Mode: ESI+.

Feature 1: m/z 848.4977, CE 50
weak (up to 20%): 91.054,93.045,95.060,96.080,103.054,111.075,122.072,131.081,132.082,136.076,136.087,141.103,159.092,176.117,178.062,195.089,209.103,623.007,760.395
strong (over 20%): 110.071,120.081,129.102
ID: By mass alone: 136.076 C8H10NO+, 129.102 C6H13N2O+, 120.081 C8H10N+, 110.071 C5H8N3+, 95.060 C5H7N2+, 93.045 C5H5N2+. Possible markers: 120.081 (phenylalanine immonium), 110.071 (histidine immonium). Formula: undetermined. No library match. It comes off at 1012 s.

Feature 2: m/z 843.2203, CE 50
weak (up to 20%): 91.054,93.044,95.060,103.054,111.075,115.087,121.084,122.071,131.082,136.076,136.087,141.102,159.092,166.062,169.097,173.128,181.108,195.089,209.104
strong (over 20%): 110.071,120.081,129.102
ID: By mass alone: 169.097 C8H13N2O2+, 141.102 C7H13N2O+, 136.076 C8H10NO+, 129.102 C6H13N2O+, 120.081 C8H10N+, 110.071 C5H8N3+, 93.044 C5H5N2+. Possible markers: 120.081 (phenylalanine immonium), 110.071 (histidine immonium). Formula: undetermined. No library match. The spectrum may be mixed. It comes off at 1018 s.

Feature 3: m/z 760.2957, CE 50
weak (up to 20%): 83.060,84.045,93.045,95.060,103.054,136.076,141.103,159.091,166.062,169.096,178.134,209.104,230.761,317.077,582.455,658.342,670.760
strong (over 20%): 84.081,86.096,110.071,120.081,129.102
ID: By mass alone: 136.076 C8H10NO+, 129.102 C6H13N2O+, 120.081 C8H10N+, 110.071 C5H8N3+, 103.054 C8H7+, 95.060 C5H7N2+, 93.045 C5H5N2+, 86.096 C5H12N+, 84.081 C5H10N+, 84.045 C4H6NO+, 83.060 C4H7N2+. Possible markers: 120.081 (phenylalanine immonium), 110.071 (histidine immonium), 86.096 (leucine or isoleucine immonium). Formula: undetermined. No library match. The spectrum may be mixed. It comes off at 1024 s.

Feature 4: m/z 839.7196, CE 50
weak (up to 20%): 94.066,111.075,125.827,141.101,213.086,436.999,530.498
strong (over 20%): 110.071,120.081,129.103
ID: By mass alone: 120.081 C8H10N+, 110.071 C5H8N3+. Possible markers: 120.081 (phenylalanine immonium), 110.071 (histidine immonium). Formula: undetermined. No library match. The spectrum may be mixed. It comes off at 1037 s.

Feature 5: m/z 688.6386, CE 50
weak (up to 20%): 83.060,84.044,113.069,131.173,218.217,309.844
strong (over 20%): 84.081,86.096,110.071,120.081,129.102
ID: By mass alone: 129.102 C6H13N2O+, 120.081 C8H10N+, 110.071 C5H8N3+, 86.096 C5H12N+, 84.081 C5H10N+, 84.044 C4H6NO+, 83.060 C4H7N2+. Possible markers: 120.081 (phenylalanine immonium), 110.071 (histidine immonium), 86.096 (leucine or isoleucine immonium). Formula: undetermined. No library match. It comes off at 1014 s.

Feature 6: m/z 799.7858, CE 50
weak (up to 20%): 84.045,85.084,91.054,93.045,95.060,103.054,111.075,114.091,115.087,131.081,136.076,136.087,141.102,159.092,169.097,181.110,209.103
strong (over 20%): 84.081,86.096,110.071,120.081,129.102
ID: By mass alone: 141.102 C7H13N2O+, 136.076 C8H10NO+, 129.102 C6H13N2O+, 120.081 C8H10N+, 115.087 C5H11N2O+, 110.071 C5H8N3+, 103.054 C8H7+, 95.060 C5H7N2+, 93.045 C5H5N2+, 86.096 C5H12N+, 84.081 C5H10N+, 84.045 C4H6NO+. Possible markers: 120.081 (phenylalanine immonium), 110.071 (histidine immonium), 86.096 (leucine or isoleucine immonium). Formula: undetermined. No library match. The spectrum may be mixed. It comes off at 1037 s.

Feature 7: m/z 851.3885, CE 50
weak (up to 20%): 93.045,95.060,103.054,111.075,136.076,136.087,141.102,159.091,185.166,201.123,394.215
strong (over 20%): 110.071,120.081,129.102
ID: By mass alone: 141.102 C7H13N2O+, 136.076 C8H10NO+, 129.102 C6H13N2O+, 120.081 C8H10N+, 110.071 C5H8N3+, 103.054 C8H7+, 95.060 C5H7N2+, 93.045 C5H5N2+. Possible markers: 120.081 (phenylalanine immonium), 110.071 (histidine immonium). Formula: undetermined. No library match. The spectrum may be mixed. It comes off at 1009 s.

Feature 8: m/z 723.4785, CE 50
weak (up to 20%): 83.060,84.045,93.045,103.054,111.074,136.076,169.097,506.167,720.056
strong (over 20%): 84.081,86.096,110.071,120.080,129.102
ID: By mass alone: 169.097 C8H13N2O2+, 136.076 C8H10NO+, 129.102 C6H13N2O+, 120.080 C8H10N+, 110.071 C5H8N3+, 103.054 C8H7+, 93.045 C5H5N2+, 86.096 C5H12N+, 84.081 C5H10N+, 84.045 C4H6NO+, 83.060 C4H7N2+. Possible markers: 120.080 (phenylalanine immonium), 110.071 (histidine immonium), 86.096 (leucine or isoleucine immonium). Formula: undetermined. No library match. The spectrum may be mixed. It comes off at 1039 s.

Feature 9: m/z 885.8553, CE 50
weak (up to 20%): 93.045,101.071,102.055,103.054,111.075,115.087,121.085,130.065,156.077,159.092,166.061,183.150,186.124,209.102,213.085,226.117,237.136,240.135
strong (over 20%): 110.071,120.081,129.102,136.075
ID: By mass alone: 159.092 C10H11N2+, 136.075 C8H10NO+, 130.065 C9H8N+, 129.102 C6H13N2O+, 120.081 C8H10N+, 115.087 C5H11N2O+, 110.071 C5H8N3+, 103.054 C8H7+, 102.055 C4H8NO2+, 101.071 C4H9N2O+, 93.045 C5H5N2+. Possible markers: 136.075 (tyrosine immonium), 120.081 (phenylalanine immonium), 110.071 (histidine immonium). Formula: undetermined. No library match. The spectrum may be mixed. It comes off at 1024 s.

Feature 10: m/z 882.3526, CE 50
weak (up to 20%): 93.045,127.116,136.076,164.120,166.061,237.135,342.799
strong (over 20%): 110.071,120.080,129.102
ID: By mass alone: 129.102 C6H13N2O+, 120.080 C8H10N+, 110.071 C5H8N3+, 93.045 C5H5N2+. Possible markers: 120.080 (phenylalanine immonium), 110.071 (histidine immonium). Formula: undetermined. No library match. The spectrum may be mixed. It comes off at 1038 s.

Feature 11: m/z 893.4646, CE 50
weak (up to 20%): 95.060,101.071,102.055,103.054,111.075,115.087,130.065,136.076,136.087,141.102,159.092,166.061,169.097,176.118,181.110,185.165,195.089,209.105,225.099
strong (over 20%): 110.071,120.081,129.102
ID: By mass alone: 141.102 C7H13N2O+, 136.076 C8H10NO+, 129.102 C6H13N2O+, 120.081 C8H10N+, 110.071 C5H8N3+, 95.060 C5H7N2+. Possible markers: 120.081 (phenylalanine immonium), 110.071 (histidine immonium). Formula: undetermined. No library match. It comes off at 1018 s.

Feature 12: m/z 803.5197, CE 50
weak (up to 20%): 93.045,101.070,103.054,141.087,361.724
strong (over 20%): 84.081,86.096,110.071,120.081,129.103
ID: By mass alone: 120.081 C8H10N+, 110.071 C5H8N3+, 103.054 C8H7+, 101.070 C4H9N2O+, 93.045 C5H5N2+, 86.096 C5H12N+, 84.081 C5H10N+. Possible markers: 120.081 (phenylalanine immonium), 110.071 (histidine immonium), 86.096 (leucine or isoleucine immonium). Formula: undetermined. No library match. It comes off at 1015 s.

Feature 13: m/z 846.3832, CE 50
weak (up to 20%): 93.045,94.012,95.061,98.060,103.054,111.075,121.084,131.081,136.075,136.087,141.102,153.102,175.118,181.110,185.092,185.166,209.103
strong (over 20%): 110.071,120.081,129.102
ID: By mass alone: 141.102 C7H13N2O+, 136.087 C7H10N3+, 136.075 C8H10NO+, 129.102 C6H13N2O+, 120.081 C8H10N+, 110.071 C5H8N3+, 93.045 C5H5N2+. Possible markers: 120.081 (phenylalanine immonium), 110.071 (histidine immonium). Formula: undetermined. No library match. It comes off at 1037 s.

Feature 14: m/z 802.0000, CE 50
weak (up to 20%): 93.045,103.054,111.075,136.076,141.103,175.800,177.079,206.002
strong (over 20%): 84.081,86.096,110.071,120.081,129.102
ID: By mass alone: 136.076 C8H10NO+, 129.102 C6H13N2O+, 120.081 C8H10N+, 110.071 C5H8N3+, 103.054 C8H7+, 93.045 C5H5N2+, 86.096 C5H12N+, 84.081 C5H10N+. Possible markers: 120.081 (phenylalanine immonium), 110.071 (histidine immonium), 86.096 (leucine or isoleucine immonium). Formula: undetermined. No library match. The spectrum may be mixed. It comes off at 1009 s.

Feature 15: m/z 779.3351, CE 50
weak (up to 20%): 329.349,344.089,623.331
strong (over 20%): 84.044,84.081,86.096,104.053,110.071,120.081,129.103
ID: By mass alone: 120.081 C8H10N+, 110.071 C5H8N3+, 86.096 C5H12N+, 84.081 C5H10N+, 84.044 C4H6NO+. Possible markers: 120.081 (phenylalanine immonium), 110.071 (histidine immonium), 86.096 (leucine or isoleucine immonium). Formula: undetermined. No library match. The spectrum may be mixed. It comes off at 1040 s.

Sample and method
Source: Homo sapiens (uninfected)
Instrument: Thermo Orbitrap Exploris 240
Sample metadata: health: uninfected; material: red blood cells; time: 8 h; dose: 41 µM; chromatography: HILIC; Atlantis Premier BEH Z-HILIC (100 x 2.1mm, 1.7um)
Project: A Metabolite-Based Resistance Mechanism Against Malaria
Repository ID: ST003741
